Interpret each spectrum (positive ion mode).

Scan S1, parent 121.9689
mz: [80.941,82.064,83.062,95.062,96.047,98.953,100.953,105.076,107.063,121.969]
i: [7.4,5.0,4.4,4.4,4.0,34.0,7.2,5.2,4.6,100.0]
Reads as inorganic or metal-containing ion. Confidence 0.80. Retention time: 8.7 min.

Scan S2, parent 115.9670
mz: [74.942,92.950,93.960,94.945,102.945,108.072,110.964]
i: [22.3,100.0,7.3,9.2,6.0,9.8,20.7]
Reads as inorganic or metal-containing ion. Confidence 0.80. Retention time: 9.3 min.

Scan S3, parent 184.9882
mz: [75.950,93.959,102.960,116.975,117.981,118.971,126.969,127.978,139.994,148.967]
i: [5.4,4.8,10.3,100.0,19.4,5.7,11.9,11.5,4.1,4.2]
Reads as inorganic or metal-containing ion. Confidence 0.80. Retention time: 9.3 min.

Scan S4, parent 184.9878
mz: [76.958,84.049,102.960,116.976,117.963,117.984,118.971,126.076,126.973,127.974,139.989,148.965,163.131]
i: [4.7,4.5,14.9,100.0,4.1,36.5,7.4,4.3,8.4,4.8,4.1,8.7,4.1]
Reads as inorganic or metal-containing ion. Confidence 0.80. Retention time: 9.3 min.

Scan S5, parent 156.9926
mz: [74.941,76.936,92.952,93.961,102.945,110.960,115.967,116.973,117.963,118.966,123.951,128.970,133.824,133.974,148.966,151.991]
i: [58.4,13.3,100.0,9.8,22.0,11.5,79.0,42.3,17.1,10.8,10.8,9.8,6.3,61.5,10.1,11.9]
Reads as inorganic or metal-containing ion. Confidence 0.80. Retention time: 9.3 min.

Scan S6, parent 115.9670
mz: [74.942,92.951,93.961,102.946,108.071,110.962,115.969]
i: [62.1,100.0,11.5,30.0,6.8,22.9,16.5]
Reads as inorganic or metal-containing ion. Confidence 0.80. Retention time: 9.3 min.

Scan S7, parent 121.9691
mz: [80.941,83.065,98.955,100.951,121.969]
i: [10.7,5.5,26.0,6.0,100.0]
Reads as inorganic or metal-containing ion. Confidence 0.80. Retention time: 9.2 min.

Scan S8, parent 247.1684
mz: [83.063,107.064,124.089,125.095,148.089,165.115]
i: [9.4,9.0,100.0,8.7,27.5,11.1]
Possibly a dimer of the ion at 124.089. Ranked ion formulas (unconfirmed): C16H23O2+, score 0.64. Retention time: 9.2 min.

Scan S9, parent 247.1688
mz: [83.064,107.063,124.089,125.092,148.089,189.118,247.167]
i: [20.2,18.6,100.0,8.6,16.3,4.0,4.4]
Possibly a dimer of the ion at 124.089. Ranked ion formulas (unconfirmed): C16H23O2+, score 0.38. Retention time: 9.2 min.

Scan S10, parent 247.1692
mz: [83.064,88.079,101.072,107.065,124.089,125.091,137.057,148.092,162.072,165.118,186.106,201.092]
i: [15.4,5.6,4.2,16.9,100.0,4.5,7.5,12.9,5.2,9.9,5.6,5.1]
Ion formula probably C12H19N6+. A better scan would help confirm this. Some main peaks are unassigned, so the spectrum may be mixed. Retention time: 8.8 min.

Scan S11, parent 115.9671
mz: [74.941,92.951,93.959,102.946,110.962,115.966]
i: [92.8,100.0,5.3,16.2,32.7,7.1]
Reads as inorganic or metal-containing ion. Confidence 0.80. Retention time: 9.4 min.

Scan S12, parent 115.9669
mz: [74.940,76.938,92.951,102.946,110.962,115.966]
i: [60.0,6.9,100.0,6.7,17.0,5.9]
Reads as inorganic or metal-containing ion. Confidence 0.80. Retention time: 9.4 min.

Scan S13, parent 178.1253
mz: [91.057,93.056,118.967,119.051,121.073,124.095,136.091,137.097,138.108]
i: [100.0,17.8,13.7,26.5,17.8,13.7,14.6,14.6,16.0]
Ion formula probably C8H20NOS+. A better scan would help confirm this. Retention time: 9.0 min.

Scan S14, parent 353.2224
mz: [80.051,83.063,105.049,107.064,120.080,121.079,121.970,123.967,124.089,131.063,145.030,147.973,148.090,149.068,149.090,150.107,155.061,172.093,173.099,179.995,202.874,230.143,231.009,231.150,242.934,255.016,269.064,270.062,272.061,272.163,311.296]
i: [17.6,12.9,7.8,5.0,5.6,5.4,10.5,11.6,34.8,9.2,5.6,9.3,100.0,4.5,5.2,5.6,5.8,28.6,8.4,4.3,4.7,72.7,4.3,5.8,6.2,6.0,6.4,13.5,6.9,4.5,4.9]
Ion formula probably C22H29N2O2+. Confidence 0.62. Retention time: 9.3 min.
Assigned peaks: m/z 80.051 C5H6N+; m/z 120.080 C8H10N+; m/z 145.030 C9H5O2+; m/z 155.061 C10H7N2+; m/z 231.150 C14H19N2O+; m/z 272.163 C17H22NO2+ (loss of C5H7N)
Ranked candidates for C22H28N2O2 [M+H]+: Anileridine, CCOC(=O)C1(c2ccccc2)CCN(CCc2ccc(N)cc2)CC1 25%; not listed 75%

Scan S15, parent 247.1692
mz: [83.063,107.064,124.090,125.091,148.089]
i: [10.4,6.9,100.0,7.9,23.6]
Possibly a dimer of the ion at 124.090. Ranked ion formulas (unconfirmed): C16H23O2+, score 0.64. Retention time: 9.2 min.

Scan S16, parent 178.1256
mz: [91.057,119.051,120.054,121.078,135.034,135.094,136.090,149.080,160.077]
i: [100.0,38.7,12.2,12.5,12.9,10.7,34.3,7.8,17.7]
Ion formula probably C8H20NOS+. A better scan would help confirm this. Confidence 0.72. Retention time: 9.0 min.
Assigned peaks: m/z 91.057 C4H11S+ (loss of C4H9NO); m/z 119.051 C5H11OS+ (loss of C3H9N)

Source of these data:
MS platform: maXis
Study design: Mice were infected with Leishmania major in the footpad, and infected and uninfected footpad tissue was collected to profile host metabolite changes in cutaneous leishmaniasis. Tissue was extracted with aqueous and organic solvents and analysed by untargeted LC-MS/MS.
Run type: blank
Title: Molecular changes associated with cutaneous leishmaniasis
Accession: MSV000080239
